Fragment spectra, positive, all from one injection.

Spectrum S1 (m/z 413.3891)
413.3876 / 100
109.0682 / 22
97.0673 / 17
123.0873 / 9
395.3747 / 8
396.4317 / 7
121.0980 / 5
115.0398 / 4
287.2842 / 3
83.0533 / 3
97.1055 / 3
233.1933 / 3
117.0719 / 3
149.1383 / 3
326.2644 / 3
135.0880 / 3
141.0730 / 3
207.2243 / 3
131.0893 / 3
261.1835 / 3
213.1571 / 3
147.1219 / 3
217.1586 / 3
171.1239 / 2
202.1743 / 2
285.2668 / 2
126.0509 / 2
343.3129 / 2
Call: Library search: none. No formula scored well. Low-mass fragments fit 171.1239 C7H15N4O+, 115.0398 C5H7O3+. Eluted at 9.2 min.

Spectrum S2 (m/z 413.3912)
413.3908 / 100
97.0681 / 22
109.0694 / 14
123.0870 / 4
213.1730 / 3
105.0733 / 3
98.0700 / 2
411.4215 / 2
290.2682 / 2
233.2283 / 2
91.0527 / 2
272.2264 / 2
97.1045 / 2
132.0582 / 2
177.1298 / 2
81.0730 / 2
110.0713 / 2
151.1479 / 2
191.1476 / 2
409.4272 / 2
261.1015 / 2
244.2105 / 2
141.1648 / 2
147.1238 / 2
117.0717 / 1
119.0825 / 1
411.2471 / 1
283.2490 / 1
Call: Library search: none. No formula scored well. Low-mass fragments fit 151.1479 C11H19+, 147.1238 C5H15N4O+, 141.1648 C10H21+. Eluted at 9.2 min.

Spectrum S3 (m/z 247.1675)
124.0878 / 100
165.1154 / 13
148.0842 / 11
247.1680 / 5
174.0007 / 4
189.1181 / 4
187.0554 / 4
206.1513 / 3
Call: Best ion formula, uncertain: C12H19N6+. This scan alone may not settle the call. (p = 0.90). Eluted at 10.1 min.
Annotated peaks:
124.0878 C6H10N3+
247.1680 C12H19N6+ precursor

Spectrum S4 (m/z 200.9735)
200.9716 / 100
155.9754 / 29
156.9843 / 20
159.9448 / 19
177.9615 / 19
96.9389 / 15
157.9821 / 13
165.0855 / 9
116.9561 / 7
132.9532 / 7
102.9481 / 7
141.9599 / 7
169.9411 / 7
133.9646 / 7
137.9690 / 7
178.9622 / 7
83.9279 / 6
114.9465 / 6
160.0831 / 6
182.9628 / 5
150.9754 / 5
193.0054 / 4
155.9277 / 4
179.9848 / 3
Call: Likely inorganic or metal-containing ion. (p = 0.65). Eluted at 10.1 min.

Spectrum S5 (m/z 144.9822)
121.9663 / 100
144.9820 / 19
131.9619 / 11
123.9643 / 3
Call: Likely inorganic or metal-containing ion. (p = 0.80). Eluted at 10.1 min.

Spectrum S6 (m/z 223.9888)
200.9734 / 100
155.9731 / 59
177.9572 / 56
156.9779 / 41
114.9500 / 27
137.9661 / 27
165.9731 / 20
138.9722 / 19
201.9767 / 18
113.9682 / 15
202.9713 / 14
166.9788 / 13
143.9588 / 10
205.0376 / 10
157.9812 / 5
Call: Likely inorganic or metal-containing ion. (p = 0.80). Eluted at 10.1 min.

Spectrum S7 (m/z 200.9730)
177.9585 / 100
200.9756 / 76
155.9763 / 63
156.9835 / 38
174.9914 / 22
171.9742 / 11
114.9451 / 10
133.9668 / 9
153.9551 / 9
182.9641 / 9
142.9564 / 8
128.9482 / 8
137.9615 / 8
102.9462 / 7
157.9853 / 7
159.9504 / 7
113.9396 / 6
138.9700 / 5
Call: Likely inorganic or metal-containing ion. (p = 0.80). Eluted at 10.1 min.

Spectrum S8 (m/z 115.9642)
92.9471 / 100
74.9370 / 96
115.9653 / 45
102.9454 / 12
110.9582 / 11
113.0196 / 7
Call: Likely inorganic or metal-containing ion. (p = 0.80). Eluted at 10.2 min.

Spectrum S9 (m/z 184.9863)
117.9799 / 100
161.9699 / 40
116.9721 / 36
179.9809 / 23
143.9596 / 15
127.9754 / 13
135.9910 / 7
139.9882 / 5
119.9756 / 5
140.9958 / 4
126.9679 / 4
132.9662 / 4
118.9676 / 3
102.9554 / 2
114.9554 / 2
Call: Likely inorganic or metal-containing ion. (p = 0.80). Eluted at 10.2 min.

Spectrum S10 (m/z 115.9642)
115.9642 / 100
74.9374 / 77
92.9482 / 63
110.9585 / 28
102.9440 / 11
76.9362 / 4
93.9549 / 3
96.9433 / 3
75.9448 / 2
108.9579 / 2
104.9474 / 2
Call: Likely inorganic or metal-containing ion. (p = 0.80). Eluted at 10.2 min.

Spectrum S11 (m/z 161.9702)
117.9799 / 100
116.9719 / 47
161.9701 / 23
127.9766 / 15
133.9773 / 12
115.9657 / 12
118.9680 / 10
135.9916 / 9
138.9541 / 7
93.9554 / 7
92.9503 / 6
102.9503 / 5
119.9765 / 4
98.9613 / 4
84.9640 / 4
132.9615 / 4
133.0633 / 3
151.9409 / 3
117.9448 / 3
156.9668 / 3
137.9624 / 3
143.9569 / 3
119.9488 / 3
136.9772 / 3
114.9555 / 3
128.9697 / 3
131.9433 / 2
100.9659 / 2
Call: Likely inorganic or metal-containing ion. (p = 0.80). Eluted at 10.2 min.

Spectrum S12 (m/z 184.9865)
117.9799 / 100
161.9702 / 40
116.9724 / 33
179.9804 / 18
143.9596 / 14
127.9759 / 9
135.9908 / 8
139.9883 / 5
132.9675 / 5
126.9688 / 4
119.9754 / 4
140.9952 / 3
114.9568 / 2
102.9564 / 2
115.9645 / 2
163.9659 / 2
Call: Likely inorganic or metal-containing ion. (p = 0.80). Eluted at 10.2 min.

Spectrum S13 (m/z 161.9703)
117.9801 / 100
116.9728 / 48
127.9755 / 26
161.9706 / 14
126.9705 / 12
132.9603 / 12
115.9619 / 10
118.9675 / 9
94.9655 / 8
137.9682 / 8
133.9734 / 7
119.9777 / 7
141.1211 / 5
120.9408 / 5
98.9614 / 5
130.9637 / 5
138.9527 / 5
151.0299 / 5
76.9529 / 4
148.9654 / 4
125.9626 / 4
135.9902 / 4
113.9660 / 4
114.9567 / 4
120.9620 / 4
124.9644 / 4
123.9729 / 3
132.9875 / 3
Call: Likely inorganic or metal-containing ion. (p = 0.80). Eluted at 10.2 min.

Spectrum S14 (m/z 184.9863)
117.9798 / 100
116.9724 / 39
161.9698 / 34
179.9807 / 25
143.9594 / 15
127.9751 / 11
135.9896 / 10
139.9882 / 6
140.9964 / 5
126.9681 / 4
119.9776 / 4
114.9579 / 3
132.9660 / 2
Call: Likely inorganic or metal-containing ion. (p = 0.80). Eluted at 10.2 min.

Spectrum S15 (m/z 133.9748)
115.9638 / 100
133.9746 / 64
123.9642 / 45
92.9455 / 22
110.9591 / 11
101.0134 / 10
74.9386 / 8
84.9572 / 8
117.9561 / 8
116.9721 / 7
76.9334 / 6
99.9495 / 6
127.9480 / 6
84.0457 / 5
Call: Likely inorganic or metal-containing ion. (p = 0.80). Eluted at 10.2 min.

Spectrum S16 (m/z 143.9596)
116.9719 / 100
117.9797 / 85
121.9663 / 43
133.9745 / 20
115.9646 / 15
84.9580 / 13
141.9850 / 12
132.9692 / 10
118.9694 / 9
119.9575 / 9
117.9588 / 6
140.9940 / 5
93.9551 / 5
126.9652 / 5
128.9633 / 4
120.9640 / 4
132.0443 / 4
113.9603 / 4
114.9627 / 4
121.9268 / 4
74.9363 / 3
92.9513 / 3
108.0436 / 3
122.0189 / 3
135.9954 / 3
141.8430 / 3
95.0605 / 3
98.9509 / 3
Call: Likely inorganic or metal-containing ion. (p = 0.80). Eluted at 10.2 min.

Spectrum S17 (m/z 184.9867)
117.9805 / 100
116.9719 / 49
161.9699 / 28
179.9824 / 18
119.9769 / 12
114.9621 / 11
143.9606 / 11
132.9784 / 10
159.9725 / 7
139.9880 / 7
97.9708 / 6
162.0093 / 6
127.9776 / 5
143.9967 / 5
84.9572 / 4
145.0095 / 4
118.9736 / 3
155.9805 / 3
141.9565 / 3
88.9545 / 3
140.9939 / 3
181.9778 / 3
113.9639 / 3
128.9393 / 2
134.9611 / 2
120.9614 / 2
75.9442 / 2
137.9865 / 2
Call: Likely inorganic or metal-containing ion. (p = 0.80). Eluted at 10.3 min.

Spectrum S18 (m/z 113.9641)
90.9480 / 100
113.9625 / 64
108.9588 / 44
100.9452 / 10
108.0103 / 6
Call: Reads as iron adduct ion (FeC2H4NO+). (p = 0.97). Eluted at 10.3 min.

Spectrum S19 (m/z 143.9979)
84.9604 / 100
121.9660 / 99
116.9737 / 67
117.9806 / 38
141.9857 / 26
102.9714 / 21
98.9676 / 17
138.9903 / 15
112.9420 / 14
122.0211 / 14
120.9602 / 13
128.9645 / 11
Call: Likely inorganic or metal-containing ion. (p = 0.80). Eluted at 10.3 min.

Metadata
Organism: Homo sapiens
Instrument: maXis
Material: feces (swab extract)
Extract: 90% ethanol
Method: RP C18 LC-MS/MS positive, maXis qTOF
Study: AMG 500 antibiotics 09222016
Repository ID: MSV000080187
